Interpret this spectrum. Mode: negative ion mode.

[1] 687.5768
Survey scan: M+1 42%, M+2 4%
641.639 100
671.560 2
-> Likely inorganic or metal-containing ion. A better scan would help confirm this. tR 53.2 min. Energy setting: 35.

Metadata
Listed for the study as a whole: Jatropha curcas, blank sample
Instrument: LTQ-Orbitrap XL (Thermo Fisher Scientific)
Sample: dev stage: stage 3; tissue: fruit; organism: Jatropha curcas; isolate: KDRI2022_SE15_JC0003
Project: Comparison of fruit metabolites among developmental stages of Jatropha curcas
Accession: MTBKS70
